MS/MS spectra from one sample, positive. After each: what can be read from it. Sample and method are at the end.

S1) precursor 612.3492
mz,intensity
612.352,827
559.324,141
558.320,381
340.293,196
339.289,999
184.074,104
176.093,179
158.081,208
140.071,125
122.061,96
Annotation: Best ion formula, uncertain: C28H55NO11P+. Confidence 0.71. Observed at 457 s.
Peak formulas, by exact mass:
122.061 C7H8NO+
140.071 C7H10NO2+
158.081 C7H12NO3+
184.074 C5H15NO4P+
339.289 C21H39O3+
558.320 C28H49NO8P+ (3 H2O lost)

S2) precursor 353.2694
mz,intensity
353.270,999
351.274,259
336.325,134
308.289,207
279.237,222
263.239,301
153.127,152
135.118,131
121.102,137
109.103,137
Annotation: Best ion formula, uncertain: C21H37O4+. This scan alone may not settle the call. Observed at 457 s.

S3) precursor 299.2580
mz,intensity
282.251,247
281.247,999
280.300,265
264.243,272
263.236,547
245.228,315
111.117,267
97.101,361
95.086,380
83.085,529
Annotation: Composition C18H35O3+; not identified further. Confidence 1.00. Observed at 459 s.
Peak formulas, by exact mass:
83.085 C6H11+
95.086 C7H11+
97.101 C7H13+
111.117 C8H15+
245.228 C18H29+ (3 H2O lost)
263.236 C18H31O+ (2 H2O lost)
281.247 C18H33O2+ (H2O lost)

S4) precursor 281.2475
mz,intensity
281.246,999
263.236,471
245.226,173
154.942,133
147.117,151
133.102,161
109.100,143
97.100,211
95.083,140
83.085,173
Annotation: C18H33O2+; most likely C18H32O2 as [M+H]+. No structure assigned. Confidence 0.81. Observed at 459 s.
Peak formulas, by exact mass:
83.085 C6H11+
109.100 C8H13+
133.102 C10H13+
147.117 C11H15+
245.226 C18H29+ (2 H2O lost)
263.236 C18H31O+ (H2O lost)
281.246 C18H33O2+ precursor

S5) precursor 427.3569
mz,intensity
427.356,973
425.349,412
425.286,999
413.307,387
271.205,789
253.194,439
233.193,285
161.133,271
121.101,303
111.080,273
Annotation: Composition C29H47O2+; not identified further. Observed at 460 s.

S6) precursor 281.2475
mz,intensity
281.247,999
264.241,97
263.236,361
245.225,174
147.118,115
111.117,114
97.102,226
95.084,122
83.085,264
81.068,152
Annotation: C18H33O2+; most likely C18H32O2 as [M+H]+. No structure assigned. Likely class: Fatty Acyls. Confidence 0.82. Observed at 460 s.
Peak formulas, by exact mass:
83.085 C6H11+
97.102 C7H13+
111.117 C8H15+
147.118 C11H15+
263.236 C18H31O+ (H2O lost)
281.247 C18H33O2+ precursor

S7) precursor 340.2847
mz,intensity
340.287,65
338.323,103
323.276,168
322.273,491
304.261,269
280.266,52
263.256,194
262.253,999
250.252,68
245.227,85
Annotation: Likely the lipid Cer 20:2;O2 (C20H37NO3, [M+H]+). This scan alone may not settle the call. Confidence 0.71. Observed at 461 s.
Peak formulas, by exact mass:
245.227 C18H29+ (C2H9NO3 lost)
250.252 C17H32N+ (C3H6O3 lost)
262.253 C18H32N+ (C2H6O3 lost)
322.273 C20H36NO2+ (H2O lost)
340.287 C20H38NO3+ precursor

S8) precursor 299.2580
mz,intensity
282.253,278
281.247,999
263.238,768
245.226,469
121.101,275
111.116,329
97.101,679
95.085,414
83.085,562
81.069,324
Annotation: Composition C18H35O3+; not identified further. Confidence 1.00. Observed at 461 s.
Peak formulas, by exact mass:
95.085 C7H11+
97.101 C7H13+
111.116 C8H15+
121.101 C9H13+
245.226 C18H29+ (3 H2O lost)
263.238 C18H31O+ (2 H2O lost)
281.247 C18H33O2+ (H2O lost)

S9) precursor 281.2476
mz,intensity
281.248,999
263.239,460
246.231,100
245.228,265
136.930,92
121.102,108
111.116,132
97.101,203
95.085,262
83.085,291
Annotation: Composition C18H33O2+; not identified further. This scan alone may not settle the call. Observed at 461 s.

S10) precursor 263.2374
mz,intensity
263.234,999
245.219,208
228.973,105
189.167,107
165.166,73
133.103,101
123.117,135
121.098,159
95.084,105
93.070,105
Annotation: Fragments with one fitting formula: 123.117 C9H15+, 93.070 C7H9+. No formula scored well. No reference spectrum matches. Observed at 462 s.

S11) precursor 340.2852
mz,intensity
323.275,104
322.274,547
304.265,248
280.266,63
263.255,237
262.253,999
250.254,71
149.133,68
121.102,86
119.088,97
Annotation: A weak lead: Cer 20:2;O2, C20H37NO3, [M+H]+. This scan alone may not settle the call. Confidence 0.70. Observed at 462 s.
Peak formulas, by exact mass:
121.102 C9H13+
149.133 C11H17+
250.254 C17H32N+ (C3H6O3 lost)
262.253 C18H32N+ (C2H6O3 lost)
304.265 C20H34NO+ (2 H2O lost)
322.274 C20H36NO2+ (H2O lost)

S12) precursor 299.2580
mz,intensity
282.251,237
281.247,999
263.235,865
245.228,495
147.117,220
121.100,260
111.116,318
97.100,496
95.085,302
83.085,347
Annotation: Composition C18H35O3+; not identified further. This scan alone may not settle the call. Observed at 462 s.

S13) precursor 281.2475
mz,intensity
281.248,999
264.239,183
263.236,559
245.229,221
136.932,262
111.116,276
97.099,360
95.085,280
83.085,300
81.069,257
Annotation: Composition C18H33O2+; not identified further. Observed at 463 s.

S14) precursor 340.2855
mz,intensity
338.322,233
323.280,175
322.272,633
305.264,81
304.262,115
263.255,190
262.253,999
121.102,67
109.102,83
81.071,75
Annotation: Likely the lipid Cer 20:2;O2 (C20H37NO3, [M+H]+). Observed at 463 s.

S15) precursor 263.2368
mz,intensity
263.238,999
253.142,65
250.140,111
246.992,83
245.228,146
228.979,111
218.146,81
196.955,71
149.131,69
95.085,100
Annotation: Best ion formula, uncertain: C18H31O+. Observed at 463 s.

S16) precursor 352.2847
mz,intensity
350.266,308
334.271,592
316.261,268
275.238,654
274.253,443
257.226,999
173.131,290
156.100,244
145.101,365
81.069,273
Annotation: C21H38NO3+; most likely C21H37NO3 as [M+H]+. No structure assigned. Confidence 0.81. Observed at 463 s.
Peak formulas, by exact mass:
81.069 C6H9+
145.101 C11H13+
257.226 C19H29+ (C2H9NO3 lost)
274.253 C19H32N+ (C2H6O3 lost)
275.238 C19H31O+ (C2H7NO2 lost)

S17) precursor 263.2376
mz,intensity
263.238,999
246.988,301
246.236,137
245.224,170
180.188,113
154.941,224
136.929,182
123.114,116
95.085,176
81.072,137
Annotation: Composition C18H31O+; not identified further. This scan alone may not settle the call. Observed at 464 s.

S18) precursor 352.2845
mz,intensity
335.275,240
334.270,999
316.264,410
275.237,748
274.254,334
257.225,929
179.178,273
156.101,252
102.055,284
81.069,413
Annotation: C21H38NO3+; most likely C21H37NO3 as [M+H]+. No structure assigned. Observed at 466 s.

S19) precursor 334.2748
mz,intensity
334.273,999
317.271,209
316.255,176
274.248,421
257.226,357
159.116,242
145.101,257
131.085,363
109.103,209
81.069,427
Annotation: Best ion formula, uncertain: C21H36NO2+. Observed at 466 s.

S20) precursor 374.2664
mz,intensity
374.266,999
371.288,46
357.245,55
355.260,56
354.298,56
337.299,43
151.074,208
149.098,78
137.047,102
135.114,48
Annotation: No formula scored well. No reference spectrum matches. Observed at 466 s.

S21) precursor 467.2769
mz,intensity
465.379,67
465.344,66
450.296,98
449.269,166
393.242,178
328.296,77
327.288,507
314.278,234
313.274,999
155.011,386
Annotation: A weak lead: LPG 16:0, C22H45O9P, [M+H-H2O]+. Confidence 0.55. Observed at 466 s.
Peak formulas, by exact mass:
155.011 C3H8O5P+
313.274 C19H37O3+
327.288 C20H39O3+
393.242 C19H38O6P+ (C3H6O2 lost)
449.269 C22H42O7P+ (H2O lost)

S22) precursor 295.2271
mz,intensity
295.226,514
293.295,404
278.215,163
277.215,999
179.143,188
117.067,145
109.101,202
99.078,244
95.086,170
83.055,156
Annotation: Composition C18H31O3+; not identified further. Observed at 466 s.

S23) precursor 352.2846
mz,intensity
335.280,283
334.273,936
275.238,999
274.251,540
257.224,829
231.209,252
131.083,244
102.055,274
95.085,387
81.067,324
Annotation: C21H38NO3+; most likely C21H37NO3 as [M+H]+. No structure assigned. Confidence 0.79. Observed at 467 s.
Peak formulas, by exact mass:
95.085 C7H11+
102.055 C4H8NO2+
275.238 C19H31O+ (C2H7NO2 lost)
334.273 C21H36NO2+ (H2O lost)

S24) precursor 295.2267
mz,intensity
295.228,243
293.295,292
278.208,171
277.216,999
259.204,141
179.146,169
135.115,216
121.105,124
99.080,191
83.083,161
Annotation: Composition C18H31O3+; not identified further. Observed at 467 s.

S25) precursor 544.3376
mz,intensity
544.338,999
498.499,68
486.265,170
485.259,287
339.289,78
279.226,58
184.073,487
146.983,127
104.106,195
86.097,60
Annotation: Composition C26H52NNaO7P+; not identified further. This scan alone may not settle the call. Observed at 468 s.

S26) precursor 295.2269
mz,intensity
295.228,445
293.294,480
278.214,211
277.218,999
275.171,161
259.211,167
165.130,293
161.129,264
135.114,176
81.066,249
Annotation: Composition C18H31O3+; not identified further. Some main peaks are unassigned, so the spectrum may be mixed. Observed at 468 s.

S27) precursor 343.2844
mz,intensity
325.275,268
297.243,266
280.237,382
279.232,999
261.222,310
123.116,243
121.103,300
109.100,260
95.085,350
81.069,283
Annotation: Composition C20H39O4+; not identified further. This scan alone may not settle the call. Confidence 0.94. Observed at 469 s.
Chance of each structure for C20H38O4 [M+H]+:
0.07 18-ethoxy-18-oxooctadecanoic acid, CCOC(=O)CCCCCCCCCCCCCCCCC(=O)O
0.05 Dimethyl octadecanedioate, COC(=O)CCCCCCCCCCCCCCCCC(=O)OC
0.88 other
Peak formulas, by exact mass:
81.069 C6H9+
95.085 C7H11+
123.116 C9H15+
261.222 C18H29O+ (C2H10O3 lost)
279.232 C18H31O2+ (C2H8O2 lost)
297.243 C18H33O3+ (C2H6O lost)
325.275 C20H37O3+ (H2O lost)

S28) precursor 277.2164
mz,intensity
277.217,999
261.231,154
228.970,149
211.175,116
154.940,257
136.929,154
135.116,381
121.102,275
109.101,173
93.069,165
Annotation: Composition C18H29O2+; not identified further. Observed at 469 s.

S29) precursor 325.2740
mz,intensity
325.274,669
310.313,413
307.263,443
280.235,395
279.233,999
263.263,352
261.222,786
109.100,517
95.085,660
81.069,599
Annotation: Best ion formula, uncertain: C20H37O3+. This scan alone may not settle the call. Observed at 470 s.

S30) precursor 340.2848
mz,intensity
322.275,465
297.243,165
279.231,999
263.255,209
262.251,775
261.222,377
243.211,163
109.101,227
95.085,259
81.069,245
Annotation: Likely the lipid Cer 20:2;O2 (C20H37NO3, [M+H]+). Confidence 0.74. Observed at 470 s.
Peak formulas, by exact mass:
81.069 C6H9+
95.085 C7H11+
109.101 C8H13+
243.211 C18H27+ (C2H11NO3 lost)
261.222 C18H29O+ (C2H9NO2 lost)
279.231 C18H31O2+ (C2H7NO lost)
297.243 C18H33O3+ (C2H5N lost)
322.275 C20H36NO2+ (H2O lost)

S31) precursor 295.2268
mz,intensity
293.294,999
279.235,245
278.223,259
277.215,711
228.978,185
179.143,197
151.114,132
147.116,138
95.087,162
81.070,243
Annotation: Composition C18H31O3+; not identified further. Observed at 470 s.

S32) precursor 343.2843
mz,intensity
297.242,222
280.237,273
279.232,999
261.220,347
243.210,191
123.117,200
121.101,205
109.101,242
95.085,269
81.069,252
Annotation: C20H39O4+; most likely C20H38O4 as [M+H]+. No structure assigned. Likely class: Fatty Acyls. Confidence 0.83. Observed at 471 s.
Peak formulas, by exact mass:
81.069 C6H9+
95.085 C7H11+
109.101 C8H13+
121.101 C9H13+
123.117 C9H15+
243.210 C18H27+
279.232 C18H31O2+ (C2H8O2 lost)
297.242 C18H33O3+ (C2H6O lost)

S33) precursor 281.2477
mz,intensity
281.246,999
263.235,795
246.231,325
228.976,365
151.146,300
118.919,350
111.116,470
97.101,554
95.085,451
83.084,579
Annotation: Fragments with one fitting formula: 97.101 C7H13+. No formula scored well. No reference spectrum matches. Observed at 471 s.

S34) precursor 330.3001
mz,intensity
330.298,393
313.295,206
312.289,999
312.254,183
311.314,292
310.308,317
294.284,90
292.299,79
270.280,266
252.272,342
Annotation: Best ion formula, uncertain: C19H40NO3+. This scan alone may not settle the call. Observed at 471 s.

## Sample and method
Source: Mus musculus
MS platform: maXis
Sample metadata: time: 2-3 months; treatment: normal chow diet; health: TGFbrko; method: reverse phase C18, ESI positive, maXis Impact HD; strain: FVB; material: feces; extract: ethanol-water (9:1); antibiotics: none
Study: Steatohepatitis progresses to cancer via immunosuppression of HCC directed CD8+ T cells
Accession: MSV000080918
